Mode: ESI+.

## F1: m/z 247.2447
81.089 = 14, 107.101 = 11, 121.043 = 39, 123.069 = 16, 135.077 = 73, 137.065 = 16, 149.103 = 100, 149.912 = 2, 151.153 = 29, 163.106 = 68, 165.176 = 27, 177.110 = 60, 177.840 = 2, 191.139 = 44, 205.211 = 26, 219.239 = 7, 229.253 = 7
Ion formula C18H31+; adduct and structure open. This scan alone may not settle the call. Much of the strong signal is not assigned to this ion. Observed at 38.0 min.

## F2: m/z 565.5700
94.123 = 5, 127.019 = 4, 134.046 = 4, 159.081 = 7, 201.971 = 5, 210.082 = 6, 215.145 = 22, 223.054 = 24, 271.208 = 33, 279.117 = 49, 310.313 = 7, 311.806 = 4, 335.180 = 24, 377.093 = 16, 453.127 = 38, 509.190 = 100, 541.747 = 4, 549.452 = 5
Ion formula probably C36H73N2O2+. Observed at 39.5 min.

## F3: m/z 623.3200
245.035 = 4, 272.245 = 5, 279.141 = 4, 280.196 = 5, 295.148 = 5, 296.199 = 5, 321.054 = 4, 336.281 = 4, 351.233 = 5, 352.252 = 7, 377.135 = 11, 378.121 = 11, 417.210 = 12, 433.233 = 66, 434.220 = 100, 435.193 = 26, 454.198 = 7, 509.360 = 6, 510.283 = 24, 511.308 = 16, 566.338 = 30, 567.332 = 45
Likely formula C33H50O7P2 ([M+H]+, ion C33H51O7P2+). What was isolated is the M+2 isotope of that ion. Observed at 39.4 min.

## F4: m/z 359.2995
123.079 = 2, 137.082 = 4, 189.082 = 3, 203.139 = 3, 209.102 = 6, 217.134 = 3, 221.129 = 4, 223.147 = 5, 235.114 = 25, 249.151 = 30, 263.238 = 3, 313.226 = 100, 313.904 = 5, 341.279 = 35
Ion formula C24H39O2+; adduct and structure open. This scan alone may not settle the call. Much of the strong signal is not assigned to this ion. Observed at 41.3 min.

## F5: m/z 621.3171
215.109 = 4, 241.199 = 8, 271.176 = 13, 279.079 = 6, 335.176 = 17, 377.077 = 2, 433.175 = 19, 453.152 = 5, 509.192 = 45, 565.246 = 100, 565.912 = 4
Ion formula C33H51O7P2+; adduct and structure open. This scan alone may not settle the call. Observed at 39.3 min.

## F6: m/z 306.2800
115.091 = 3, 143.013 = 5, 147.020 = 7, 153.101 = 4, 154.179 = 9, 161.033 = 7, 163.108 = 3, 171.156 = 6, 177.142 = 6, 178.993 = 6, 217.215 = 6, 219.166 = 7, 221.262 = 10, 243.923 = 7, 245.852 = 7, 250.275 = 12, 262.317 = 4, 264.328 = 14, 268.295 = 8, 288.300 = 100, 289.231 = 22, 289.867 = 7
Ion formula probably C18H37NNaO+. Another ion of the same compound would help confirm this. Much of the strong signal is not assigned to this ion. Observed at 38.7 min.

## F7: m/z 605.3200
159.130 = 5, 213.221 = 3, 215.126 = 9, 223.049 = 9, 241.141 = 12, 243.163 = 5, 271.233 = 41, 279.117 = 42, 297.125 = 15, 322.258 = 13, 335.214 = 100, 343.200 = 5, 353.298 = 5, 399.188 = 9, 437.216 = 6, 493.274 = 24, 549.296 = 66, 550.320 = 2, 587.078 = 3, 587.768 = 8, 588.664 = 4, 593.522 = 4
Ion formula probably C33H51O6P2+. Likely class: Benzene and substituted derivatives. Observed at 40.4 min.
Structure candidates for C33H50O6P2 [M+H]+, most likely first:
  Bis (2,4-di-tert-butylphenyl) pentaerythritol diphosphite, CC(C)(C)c1ccc(OP2OCC3(CO2)COP(Oc2ccc(C(C)(C)C)cc2C(C)(C)C)OC3)c(C(C)(C)C)c1 0.43
  something else 0.57
Peak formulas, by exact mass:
  549.296: C30H47O5P2+ loss of C3H4O
  223.049: C4H17O6P2+

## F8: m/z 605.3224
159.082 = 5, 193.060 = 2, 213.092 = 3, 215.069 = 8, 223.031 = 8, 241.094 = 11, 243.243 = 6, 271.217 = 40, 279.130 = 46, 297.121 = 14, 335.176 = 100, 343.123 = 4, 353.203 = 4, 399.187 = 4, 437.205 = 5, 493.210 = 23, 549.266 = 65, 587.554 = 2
[M+H]+ of C33H50O6P2, probably Bis (2,4-di-tert-butylphenyl) pentaerythritol diphosphite, CC(C)(C)c1ccc(OP2OCC3(CO2)COP(Oc2ccc(C(C)(C)C)cc2C(C)(C)C)OC3)c(C(C)(C)C)c1. This scan alone may not settle the call. Observed at 39.2 min.
Structure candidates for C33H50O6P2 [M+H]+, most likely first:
  Bis (2,4-di-tert-butylphenyl) pentaerythritol diphosphite, CC(C)(C)c1ccc(OP2OCC3(CO2)COP(Oc2ccc(C(C)(C)C)cc2C(C)(C)C)OC3)c(C(C)(C)C)c1 0.73
  something else 0.27
Peak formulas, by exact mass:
  159.082: C11H11O+

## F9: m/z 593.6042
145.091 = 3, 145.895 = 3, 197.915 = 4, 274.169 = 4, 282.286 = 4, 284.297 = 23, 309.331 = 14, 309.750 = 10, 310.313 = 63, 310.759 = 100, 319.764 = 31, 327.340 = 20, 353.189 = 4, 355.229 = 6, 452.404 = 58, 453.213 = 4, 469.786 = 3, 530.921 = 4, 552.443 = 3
Ion formula probably C38H77N2O2+. Much of the strong signal is not assigned to this ion. Observed at 39.7 min.

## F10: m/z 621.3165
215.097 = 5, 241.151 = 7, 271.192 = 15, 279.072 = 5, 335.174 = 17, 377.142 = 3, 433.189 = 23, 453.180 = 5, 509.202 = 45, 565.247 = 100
Ion formula C33H51O7P2+; adduct and structure open. This scan alone may not settle the call. Observed at 40.5 min.

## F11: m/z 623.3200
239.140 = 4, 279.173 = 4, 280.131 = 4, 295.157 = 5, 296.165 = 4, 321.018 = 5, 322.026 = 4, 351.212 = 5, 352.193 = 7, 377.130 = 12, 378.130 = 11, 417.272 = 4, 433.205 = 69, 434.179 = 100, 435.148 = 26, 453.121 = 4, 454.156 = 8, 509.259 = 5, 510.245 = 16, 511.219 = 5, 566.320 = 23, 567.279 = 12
Ion formula probably C33H51O7P2+. What was isolated is the M+2 isotope of that ion. Observed at 40.6 min.

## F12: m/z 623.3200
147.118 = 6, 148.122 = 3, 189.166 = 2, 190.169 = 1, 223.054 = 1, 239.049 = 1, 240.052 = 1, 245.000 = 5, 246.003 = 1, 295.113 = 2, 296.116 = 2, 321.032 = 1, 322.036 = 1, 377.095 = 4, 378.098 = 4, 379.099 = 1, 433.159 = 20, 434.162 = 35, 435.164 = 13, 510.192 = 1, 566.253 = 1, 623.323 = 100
Ion formula probably C33H51O7P2+. What was isolated is the M+2 isotope of that ion. Observed at 38.3 min.

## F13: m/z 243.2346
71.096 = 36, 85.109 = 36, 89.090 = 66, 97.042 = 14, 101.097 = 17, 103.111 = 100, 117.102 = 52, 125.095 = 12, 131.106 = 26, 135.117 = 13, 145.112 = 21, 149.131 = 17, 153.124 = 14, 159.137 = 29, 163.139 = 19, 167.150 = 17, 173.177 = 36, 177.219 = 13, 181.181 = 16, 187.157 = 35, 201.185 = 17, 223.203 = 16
Ion formula probably C15H31O2+. Much of the strong signal is not assigned to this ion. Observed at 38.7 min.

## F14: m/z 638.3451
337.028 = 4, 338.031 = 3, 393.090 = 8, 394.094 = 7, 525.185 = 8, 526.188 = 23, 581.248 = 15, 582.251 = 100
Ion formula probably C33H54NO7P2+. Another ion of the same compound would help confirm this. Much of the strong signal is not assigned to this ion. Observed at 41.6 min.

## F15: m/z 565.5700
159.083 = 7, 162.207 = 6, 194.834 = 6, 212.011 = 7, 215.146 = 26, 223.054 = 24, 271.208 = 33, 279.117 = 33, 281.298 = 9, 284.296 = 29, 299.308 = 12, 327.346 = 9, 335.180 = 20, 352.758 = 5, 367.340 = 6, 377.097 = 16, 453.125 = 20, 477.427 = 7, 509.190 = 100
Ion formula probably C36H73N2O2+. Observed at 40.5 min.

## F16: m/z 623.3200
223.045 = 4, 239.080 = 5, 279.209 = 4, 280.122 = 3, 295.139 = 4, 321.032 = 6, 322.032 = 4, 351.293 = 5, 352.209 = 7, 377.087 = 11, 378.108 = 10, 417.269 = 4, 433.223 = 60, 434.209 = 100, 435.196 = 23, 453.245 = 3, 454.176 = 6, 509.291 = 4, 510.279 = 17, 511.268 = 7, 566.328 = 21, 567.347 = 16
Ion formula probably C33H51O7P2+. What was isolated is the M+2 isotope of that ion. Observed at 40.5 min.

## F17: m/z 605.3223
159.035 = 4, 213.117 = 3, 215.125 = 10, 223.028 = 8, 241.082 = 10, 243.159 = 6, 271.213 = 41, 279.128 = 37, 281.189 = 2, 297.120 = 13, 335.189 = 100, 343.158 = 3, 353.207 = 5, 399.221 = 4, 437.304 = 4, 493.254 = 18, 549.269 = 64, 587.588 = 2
Ion formula C33H51O6P2+; adduct and structure open. This scan alone may not settle the call. Observed at 38.2 min.

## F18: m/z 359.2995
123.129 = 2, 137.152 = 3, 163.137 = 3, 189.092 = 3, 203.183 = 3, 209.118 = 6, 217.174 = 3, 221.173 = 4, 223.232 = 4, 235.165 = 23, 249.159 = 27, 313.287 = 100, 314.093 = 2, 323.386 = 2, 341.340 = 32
Ion formula C24H39O2+; adduct and structure open. This scan alone may not settle the call. Observed at 41.2 min.

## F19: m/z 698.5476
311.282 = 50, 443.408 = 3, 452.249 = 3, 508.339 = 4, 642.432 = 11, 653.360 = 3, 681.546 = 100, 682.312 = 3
Likely inorganic or metal-containing ion. Observed at 40.9 min.

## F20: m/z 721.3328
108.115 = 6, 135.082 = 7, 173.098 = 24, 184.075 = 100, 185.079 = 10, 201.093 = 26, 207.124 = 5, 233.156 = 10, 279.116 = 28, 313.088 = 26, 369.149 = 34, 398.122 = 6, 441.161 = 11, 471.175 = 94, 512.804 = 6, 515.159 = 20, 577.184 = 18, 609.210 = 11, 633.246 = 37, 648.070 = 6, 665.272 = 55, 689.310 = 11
Neutral losses: CH4O to 689.310, C4H8 to 665.272. No formula scored well. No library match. Observed at 40.4 min.

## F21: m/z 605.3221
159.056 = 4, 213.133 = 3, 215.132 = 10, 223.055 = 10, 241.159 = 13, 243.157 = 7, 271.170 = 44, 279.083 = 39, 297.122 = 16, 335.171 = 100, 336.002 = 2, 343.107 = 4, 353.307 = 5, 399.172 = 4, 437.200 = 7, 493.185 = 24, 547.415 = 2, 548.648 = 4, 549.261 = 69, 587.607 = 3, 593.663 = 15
[M+H]+ of C33H50O6P2, probably Bis (2,4-di-tert-butylphenyl) pentaerythritol diphosphite, CC(C)(C)c1ccc(OP2OCC3(CO2)COP(Oc2ccc(C(C)(C)C)cc2C(C)(C)C)OC3)c(C(C)(C)C)c1. Likely class: Benzene and substituted derivatives. This scan alone may not settle the call. Observed at 41.4 min.
Structure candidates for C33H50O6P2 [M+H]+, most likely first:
  Bis (2,4-di-tert-butylphenyl) pentaerythritol diphosphite, CC(C)(C)c1ccc(OP2OCC3(CO2)COP(Oc2ccc(C(C)(C)C)cc2C(C)(C)C)OC3)c(C(C)(C)C)c1 0.73
  something else 0.27
Peak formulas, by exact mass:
  549.261: C29H43O6P2+ loss of C4H8
  353.307: C22H41O3+

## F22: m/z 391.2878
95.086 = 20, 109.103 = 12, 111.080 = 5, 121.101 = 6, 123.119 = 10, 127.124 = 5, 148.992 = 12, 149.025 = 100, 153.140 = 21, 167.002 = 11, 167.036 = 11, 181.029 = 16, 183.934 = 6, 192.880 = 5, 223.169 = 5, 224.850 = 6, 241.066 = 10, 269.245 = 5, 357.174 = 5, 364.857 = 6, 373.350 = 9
Tentatively Dioctyl Phthalate, CCCCCCCCOC(=O)c1ccccc1C(=O)OCCCCCCCC or a related isomer (C24H38O4, [M+H]+). Likely class: Benzene and substituted derivatives. Observed at 40.3 min.
Peak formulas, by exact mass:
  223.169: C14H23O2+
  167.036: C8H7O4+
  149.025: C8H5O3+
  123.119: C9H15+
  121.101: C9H13+
  109.103: C8H13+
  95.086: C7H11+

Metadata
Organism or sample type: Mus musculus
Mass spectrometer: LTQ Orbitrap Velos
Preparation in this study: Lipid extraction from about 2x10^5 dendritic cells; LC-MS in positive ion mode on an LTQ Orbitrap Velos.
Sample: method: lipidomics, positive mode, LTQ Orbitrap Velos; treatment: untreated; material: dendritic cells; time: 0 h
Project: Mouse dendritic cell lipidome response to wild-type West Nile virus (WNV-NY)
